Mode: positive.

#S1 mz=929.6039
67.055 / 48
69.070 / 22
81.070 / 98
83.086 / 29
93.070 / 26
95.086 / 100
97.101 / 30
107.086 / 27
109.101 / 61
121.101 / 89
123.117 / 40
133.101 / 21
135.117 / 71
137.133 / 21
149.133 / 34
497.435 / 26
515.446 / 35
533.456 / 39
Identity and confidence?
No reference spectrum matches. Formula: undetermined. Low-mass fragments fit 149.133 C11H17+, 137.133 C10H17+, 123.117 C9H15+, 109.101 C8H13+, 107.086 C8H11+, 97.101 C7H13+, 95.086 C7H11+, 93.070 C7H9+, 83.086 C6H11+, 81.070 C6H9+, 69.070 C5H9+, 67.055 C5H7+. tR 4.7 min.

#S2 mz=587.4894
67.055 / 50 <C5H7+>
69.070 / 23 <C5H9+>
79.054 / 21 <C6H7+>
81.070 / 97 <C6H9+>
83.086 / 28 <C6H11+>
93.070 / 34 <C7H9+>
95.086 / 100 <C7H11+>
97.101 / 25 <C7H13+>
107.085 / 29 <C8H11+>
109.101 / 61 <C8H13+>
119.086 / 17 <C9H11+>
121.101 / 80
123.117 / 32 <C9H15+>
133.101 / 23
135.117 / 61
147.117 / 20 <C11H15+>
149.132 / 27 <C11H17+>
161.132 / 19 <C12H17+>
Identity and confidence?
Tentative composition C34H67O7+. This ion alone may not settle the call. tR 4.7 min.

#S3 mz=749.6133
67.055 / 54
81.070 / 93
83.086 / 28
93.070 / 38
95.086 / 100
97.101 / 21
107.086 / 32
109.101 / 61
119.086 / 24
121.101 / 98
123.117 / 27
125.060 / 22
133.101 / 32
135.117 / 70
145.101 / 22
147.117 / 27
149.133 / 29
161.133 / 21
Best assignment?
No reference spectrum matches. Formula candidates: C42H85O10+ (100% of fragment height). If right, neutral C42H84O10, [M+H]+. Under C42H85O10+: fragment formulas: 161.133 C12H17+, 149.133 C11H17+, 147.117 C11H15+, 125.060 C7H9O2+, 123.117 C9H15+, 119.086 C9H11+, 109.101 C8H13+, 107.086 C8H11+, 97.101 C7H13+, 95.086 C7H11+, 93.070 C7H9+, 83.086 C6H11+, 81.070 C6H9+, 67.055 C5H7+. tR 4.6 min.

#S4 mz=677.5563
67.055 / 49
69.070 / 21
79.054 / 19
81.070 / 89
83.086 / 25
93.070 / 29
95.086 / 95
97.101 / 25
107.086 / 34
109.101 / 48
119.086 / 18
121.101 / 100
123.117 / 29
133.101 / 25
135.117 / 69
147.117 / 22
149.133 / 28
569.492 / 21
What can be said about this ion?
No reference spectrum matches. Formula candidates: C38H77O9+ (96% of fragment height). If right, neutral C38H76O9, [M+H]+. Under C38H77O9+: fragment formulas: 149.133 C11H17+, 147.117 C11H15+, 123.117 C9H15+, 119.086 C9H11+, 109.101 C8H13+, 107.086 C8H11+, 97.101 C7H13+, 95.086 C7H11+, 93.070 C7H9+, 83.086 C6H11+, 81.070 C6H9+, 79.054 C6H7+, 69.070 C5H9+, 67.055 C5H7+. tR 4.5 min.

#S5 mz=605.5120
67.055 / 50 <C5H7+>
69.070 / 22 <C5H9+>
79.054 / 21 <C6H7+>
81.070 / 96 <C6H9+>
83.086 / 26 <C6H11+>
93.070 / 32 <C7H9+>
95.086 / 100 <C7H11+>
97.101 / 26 <C7H13+>
107.086 / 34 <C8H11+>
109.101 / 54 <C8H13+>
119.085 / 18 <C9H11+>
121.101 / 94
123.117 / 30 <C9H15+>
133.101 / 30
135.117 / 71
147.117 / 24 <C11H15+>
149.132 / 25 <C11H17+>
161.132 / 21 <C12H17+>
Best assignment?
Tentative composition C36H70NaO5+. tR 4.5 min.

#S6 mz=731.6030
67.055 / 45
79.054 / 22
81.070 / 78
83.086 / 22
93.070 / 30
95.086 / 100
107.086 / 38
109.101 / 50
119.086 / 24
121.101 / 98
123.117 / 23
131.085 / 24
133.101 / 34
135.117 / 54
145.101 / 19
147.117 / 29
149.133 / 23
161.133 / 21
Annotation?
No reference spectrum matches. Formula candidates: C42H83O9+ (100% of fragment height). If right, neutral C42H82O9, [M+H]+. Under C42H83O9+: main product ions: 161.133 C12H17+, 149.133 C11H17+, 147.117 C11H15+, 131.085 C10H11+, 123.117 C9H15+, 119.086 C9H11+, 109.101 C8H13+, 107.086 C8H11+, 95.086 C7H11+, 93.070 C7H9+, 83.086 C6H11+, 81.070 C6H9+, 79.054 C6H7+, 67.055 C5H7+. tR 4.6 min.

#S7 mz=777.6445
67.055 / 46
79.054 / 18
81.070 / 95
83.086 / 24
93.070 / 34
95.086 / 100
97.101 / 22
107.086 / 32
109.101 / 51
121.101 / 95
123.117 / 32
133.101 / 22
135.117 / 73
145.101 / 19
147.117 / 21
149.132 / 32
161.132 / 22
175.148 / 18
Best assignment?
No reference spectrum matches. Formula: undetermined. Low-mass fragments fit 161.132 C12H17+, 149.132 C11H17+, 147.117 C11H15+, 123.117 C9H15+, 109.101 C8H13+, 107.086 C8H11+, 97.101 C7H13+, 95.086 C7H11+, 93.070 C7H9+, 83.086 C6H11+, 81.070 C6H9+, 79.054 C6H7+, 67.055 C5H7+. tR 4.7 min.

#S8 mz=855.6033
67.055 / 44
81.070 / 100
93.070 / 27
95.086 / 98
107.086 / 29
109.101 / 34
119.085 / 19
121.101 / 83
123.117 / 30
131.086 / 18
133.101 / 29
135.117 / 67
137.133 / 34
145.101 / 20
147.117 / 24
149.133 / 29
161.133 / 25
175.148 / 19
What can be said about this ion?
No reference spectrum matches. Formula: undetermined. Low-mass fragments fit 161.133 C12H17+, 149.133 C11H17+, 147.117 C11H15+, 137.133 C10H17+, 131.086 C10H11+, 123.117 C9H15+, 119.085 C9H11+, 109.101 C8H13+, 107.086 C8H11+, 95.086 C7H11+, 93.070 C7H9+, 81.070 C6H9+, 67.055 C5H7+. tR 4.5 min.

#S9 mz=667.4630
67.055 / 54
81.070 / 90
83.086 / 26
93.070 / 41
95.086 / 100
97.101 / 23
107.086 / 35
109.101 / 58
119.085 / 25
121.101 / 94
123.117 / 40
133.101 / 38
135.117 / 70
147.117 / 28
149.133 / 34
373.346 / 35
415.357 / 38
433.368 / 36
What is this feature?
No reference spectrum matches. Formula candidates: C35H63N4O8+ (96% of fragment height). Low-mass fragments fit 149.133 C11H17+, 147.117 C11H15+, 123.117 C9H15+, 119.085 C9H11+, 109.101 C8H13+, 107.086 C8H11+, 97.101 C7H13+, 95.086 C7H11+, 93.070 C7H9+, 83.086 C6H11+, 81.070 C6H9+, 67.055 C5H7+. tR 4.7 min.

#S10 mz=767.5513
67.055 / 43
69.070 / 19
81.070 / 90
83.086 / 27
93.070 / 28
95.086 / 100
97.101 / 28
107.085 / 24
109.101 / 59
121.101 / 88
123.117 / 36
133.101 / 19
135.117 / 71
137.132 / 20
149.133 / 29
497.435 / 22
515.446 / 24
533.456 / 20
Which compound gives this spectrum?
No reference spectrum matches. Formula: undetermined. Low-mass fragments fit 149.133 C11H17+, 137.132 C10H17+, 123.117 C9H15+, 109.101 C8H13+, 107.085 C8H11+, 97.101 C7H13+, 95.086 C7H11+, 93.070 C7H9+, 83.086 C6H11+, 81.070 C6H9+, 69.070 C5H9+, 67.055 C5H7+. tR 4.6 min.

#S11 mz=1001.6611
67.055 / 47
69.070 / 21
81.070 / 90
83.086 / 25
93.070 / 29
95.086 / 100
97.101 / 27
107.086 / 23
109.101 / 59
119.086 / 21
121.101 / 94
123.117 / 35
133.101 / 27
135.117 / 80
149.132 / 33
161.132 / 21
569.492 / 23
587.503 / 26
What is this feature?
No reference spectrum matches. Formula: undetermined. Low-mass fragments fit 161.132 C12H17+, 149.132 C11H17+, 123.117 C9H15+, 119.086 C9H11+, 109.101 C8H13+, 107.086 C8H11+, 97.101 C7H13+, 95.086 C7H11+, 93.070 C7H9+, 83.086 C6H11+, 81.070 C6H9+, 69.070 C5H9+, 67.055 C5H7+. tR 4.5 min.

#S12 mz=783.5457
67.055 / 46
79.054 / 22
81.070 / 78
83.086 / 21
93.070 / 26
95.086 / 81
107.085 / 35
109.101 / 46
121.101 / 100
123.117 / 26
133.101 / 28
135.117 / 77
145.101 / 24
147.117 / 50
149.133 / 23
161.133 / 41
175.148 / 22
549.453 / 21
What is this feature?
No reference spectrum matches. Formula: undetermined. Low-mass fragments fit 161.133 C12H17+, 149.133 C11H17+, 147.117 C11H15+, 123.117 C9H15+, 109.101 C8H13+, 107.085 C8H11+, 95.086 C7H11+, 93.070 C7H9+, 83.086 C6H11+, 81.070 C6H9+, 79.054 C6H7+, 67.055 C5H7+. tR 4.6 min.

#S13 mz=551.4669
67.055 / 53 <C5H7+>
69.070 / 23 <C5H9+>
79.054 / 20 <C6H7+>
81.070 / 93 <C6H9+>
83.086 / 27 <C6H11+>
93.070 / 34 <C7H9+>
95.086 / 100 <C7H11+>
97.101 / 23 <C7H13+>
107.086 / 31 <C8H11+>
109.101 / 57 <C8H13+>
119.086 / 17 <C9H11+>
121.101 / 79
123.117 / 28 <C9H15+>
133.101 / 22
135.117 / 54
137.132 / 16 <C10H17+>
147.117 / 19 <C11H15+>
149.133 / 25 <C11H17+>
Identity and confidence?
Tentative composition C34H63O5+. tR 4.7 min.

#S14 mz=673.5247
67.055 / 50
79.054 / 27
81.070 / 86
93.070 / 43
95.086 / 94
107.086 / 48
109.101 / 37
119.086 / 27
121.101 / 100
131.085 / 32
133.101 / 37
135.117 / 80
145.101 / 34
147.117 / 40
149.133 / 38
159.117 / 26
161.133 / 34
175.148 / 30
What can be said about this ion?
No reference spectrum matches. Formula candidates: C38H73O9+ (100% of fragment height). If right, neutral C38H72O9, [M+H]+. Under C38H73O9+: main product ions: 175.148 C13H19+, 161.133 C12H17+, 149.133 C11H17+, 147.117 C11H15+, 131.085 C10H11+, 119.086 C9H11+, 109.101 C8H13+, 107.086 C8H11+, 95.086 C7H11+, 93.070 C7H9+, 81.070 C6H9+, 79.054 C6H7+, 67.055 C5H7+. tR 4.5 min.

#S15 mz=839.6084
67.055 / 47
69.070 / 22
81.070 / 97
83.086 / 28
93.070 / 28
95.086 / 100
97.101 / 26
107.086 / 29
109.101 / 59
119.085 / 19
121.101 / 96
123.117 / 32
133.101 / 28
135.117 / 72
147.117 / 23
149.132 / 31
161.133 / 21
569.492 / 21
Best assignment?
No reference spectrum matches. Formula: undetermined. Low-mass fragments fit 161.133 C12H17+, 149.132 C11H17+, 147.117 C11H15+, 123.117 C9H15+, 119.085 C9H11+, 109.101 C8H13+, 107.086 C8H11+, 97.101 C7H13+, 95.086 C7H11+, 93.070 C7H9+, 83.086 C6H11+, 81.070 C6H9+, 69.070 C5H9+, 67.055 C5H7+. tR 4.5 min.

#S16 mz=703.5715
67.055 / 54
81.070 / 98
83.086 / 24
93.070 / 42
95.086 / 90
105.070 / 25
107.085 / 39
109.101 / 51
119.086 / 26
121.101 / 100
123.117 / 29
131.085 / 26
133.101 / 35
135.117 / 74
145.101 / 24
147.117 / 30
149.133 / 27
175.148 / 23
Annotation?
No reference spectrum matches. Formula candidates: C40H79O9+ (100% of fragment height). If right, neutral C40H78O9, [M+H]+. Under C40H79O9+: peaks explained: 175.148 C13H19+, 149.133 C11H17+, 147.117 C11H15+, 131.085 C10H11+, 123.117 C9H15+, 119.086 C9H11+, 109.101 C8H13+, 107.085 C8H11+, 105.070 C8H9+, 95.086 C7H11+, 93.070 C7H9+, 83.086 C6H11+, 81.070 C6H9+, 67.055 C5H7+. tR 4.6 min.

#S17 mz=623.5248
67.055 / 51 <C5H7+>
69.070 / 19 <C5H9+>
79.054 / 19 <C6H7+>
81.070 / 100 <C6H9+>
83.086 / 23 <C6H11+>
93.070 / 34 <C7H9+>
95.086 / 92 <C7H11+>
97.101 / 18 <C7H13+>
105.070 / 18 <C8H9+>
107.085 / 34 <C8H11+>
109.101 / 51 <C8H13+>
119.086 / 19 <C9H11+>
121.101 / 89
123.117 / 26 <C9H15+>
133.101 / 33
135.117 / 62
147.117 / 23 <C11H15+>
149.133 / 25 <C11H17+>
What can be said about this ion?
Tentative composition C36H72NaO6+. This ion alone may not settle the call. tR 4.5 min.

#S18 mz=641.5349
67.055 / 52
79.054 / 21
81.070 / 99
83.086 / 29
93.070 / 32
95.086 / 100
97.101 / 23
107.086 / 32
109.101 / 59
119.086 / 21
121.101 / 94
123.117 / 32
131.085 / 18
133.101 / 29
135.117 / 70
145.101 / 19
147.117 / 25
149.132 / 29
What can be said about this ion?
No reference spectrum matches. Formula candidates: C38H73O7+ (100% of fragment height). If right, neutral C38H72O7, [M+H]+. Under C38H73O7+: fragments: 149.132 C11H17+, 147.117 C11H15+, 131.085 C10H11+, 123.117 C9H15+, 119.086 C9H11+, 109.101 C8H13+, 107.086 C8H11+, 97.101 C7H13+, 95.086 C7H11+, 93.070 C7H9+, 83.086 C6H11+, 81.070 C6H9+, 79.054 C6H7+, 67.055 C5H7+. tR 4.5 min.

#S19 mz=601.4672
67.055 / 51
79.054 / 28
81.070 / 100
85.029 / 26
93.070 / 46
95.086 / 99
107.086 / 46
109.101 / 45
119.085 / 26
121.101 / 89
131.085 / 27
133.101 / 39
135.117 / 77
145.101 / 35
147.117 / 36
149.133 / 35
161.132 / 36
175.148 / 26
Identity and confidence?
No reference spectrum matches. Formula candidates: C34H65O8+ (100% of fragment height). If right, neutral C34H64O8, [M+H]+. Under C34H65O8+: fragment formulas: 175.148 C13H19+, 161.132 C12H17+, 149.133 C11H17+, 147.117 C11H15+, 131.085 C10H11+, 119.085 C9H11+, 109.101 C8H13+, 107.086 C8H11+, 95.086 C7H11+, 93.070 C7H9+, 85.029 C4H5O2+, 81.070 C6H9+, 79.054 C6H7+, 67.055 C5H7+. tR 4.5 min.

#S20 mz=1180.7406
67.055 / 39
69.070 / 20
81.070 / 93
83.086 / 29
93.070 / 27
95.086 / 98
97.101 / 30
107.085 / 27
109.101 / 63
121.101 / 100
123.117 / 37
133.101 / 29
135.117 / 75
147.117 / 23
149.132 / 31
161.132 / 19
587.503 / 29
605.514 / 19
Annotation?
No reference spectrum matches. Formula: undetermined. Low-mass fragments fit 161.132 C12H17+, 149.132 C11H17+, 147.117 C11H15+, 123.117 C9H15+, 109.101 C8H13+, 107.085 C8H11+, 97.101 C7H13+, 95.086 C7H11+, 93.070 C7H9+, 83.086 C6H11+, 81.070 C6H9+, 69.070 C5H9+, 67.055 C5H7+. tR 4.5 min.

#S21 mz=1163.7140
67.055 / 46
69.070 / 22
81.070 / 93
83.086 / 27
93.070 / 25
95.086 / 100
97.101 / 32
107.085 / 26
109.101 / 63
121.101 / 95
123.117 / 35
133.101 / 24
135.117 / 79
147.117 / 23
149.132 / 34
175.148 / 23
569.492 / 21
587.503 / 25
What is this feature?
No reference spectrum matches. Formula: undetermined. Low-mass fragments fit 149.132 C11H17+, 147.117 C11H15+, 123.117 C9H15+, 109.101 C8H13+, 107.085 C8H11+, 97.101 C7H13+, 95.086 C7H11+, 93.070 C7H9+, 83.086 C6H11+, 81.070 C6H9+, 69.070 C5H9+, 67.055 C5H7+. tR 4.5 min.

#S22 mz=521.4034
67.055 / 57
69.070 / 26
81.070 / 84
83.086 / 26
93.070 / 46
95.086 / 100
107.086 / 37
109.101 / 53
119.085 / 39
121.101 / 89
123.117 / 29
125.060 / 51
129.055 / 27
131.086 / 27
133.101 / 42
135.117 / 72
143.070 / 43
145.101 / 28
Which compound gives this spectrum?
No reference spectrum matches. Formula candidates: C28H57O8+ (100% of fragment height). Low-mass fragments fit 143.070 C7H11O3+, 131.086 C10H11+, 129.055 C6H9O3+, 125.060 C7H9O2+, 123.117 C9H15+, 119.085 C9H11+, 109.101 C8H13+, 107.086 C8H11+, 95.086 C7H11+, 93.070 C7H9+, 83.086 C6H11+, 81.070 C6H9+, 69.070 C5H9+, 67.055 C5H7+. tR 4.6 min.

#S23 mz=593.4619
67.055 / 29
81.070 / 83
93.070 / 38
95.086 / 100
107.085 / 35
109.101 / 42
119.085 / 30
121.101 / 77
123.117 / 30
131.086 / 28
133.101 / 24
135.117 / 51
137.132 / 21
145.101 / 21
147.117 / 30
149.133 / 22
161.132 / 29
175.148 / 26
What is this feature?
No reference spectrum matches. Formula: undetermined. Low-mass fragments fit 161.132 C12H17+, 149.133 C11H17+, 147.117 C11H15+, 137.132 C10H17+, 131.086 C10H11+, 123.117 C9H15+, 119.085 C9H11+, 109.101 C8H13+, 107.085 C8H11+, 95.086 C7H11+, 93.070 C7H9+, 81.070 C6H9+, 67.055 C5H7+. tR 4.6 min.

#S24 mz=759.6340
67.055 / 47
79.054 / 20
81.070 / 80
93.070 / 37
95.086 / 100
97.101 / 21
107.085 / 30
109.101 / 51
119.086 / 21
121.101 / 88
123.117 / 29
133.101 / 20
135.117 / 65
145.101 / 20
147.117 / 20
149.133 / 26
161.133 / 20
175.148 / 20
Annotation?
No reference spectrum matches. Formula candidates: C44H87O9+ (100% of fragment height). If right, neutral C44H86O9, [M+H]+. Under C44H87O9+: fragments: 175.148 C13H19+, 161.133 C12H17+, 149.133 C11H17+, 147.117 C11H15+, 123.117 C9H15+, 119.086 C9H11+, 109.101 C8H13+, 107.085 C8H11+, 97.101 C7H13+, 95.086 C7H11+, 93.070 C7H9+, 81.070 C6H9+, 79.054 C6H7+, 67.055 C5H7+. tR 4.7 min.

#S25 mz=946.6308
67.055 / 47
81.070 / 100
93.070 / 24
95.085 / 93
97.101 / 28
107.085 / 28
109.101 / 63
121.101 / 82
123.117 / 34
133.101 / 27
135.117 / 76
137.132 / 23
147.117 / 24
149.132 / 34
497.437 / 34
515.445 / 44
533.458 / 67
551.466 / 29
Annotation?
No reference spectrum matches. Formula: undetermined. Low-mass fragments fit 149.132 C11H17+, 147.117 C11H15+, 137.132 C10H17+, 123.117 C9H15+, 109.101 C8H13+, 107.085 C8H11+, 97.101 C7H13+, 95.085 C7H11+, 93.070 C7H9+, 81.070 C6H9+, 67.055 C5H7+. tR 4.7 min.

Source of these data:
Source given for the study: environmental samples
Instrument: Q Exactive
Run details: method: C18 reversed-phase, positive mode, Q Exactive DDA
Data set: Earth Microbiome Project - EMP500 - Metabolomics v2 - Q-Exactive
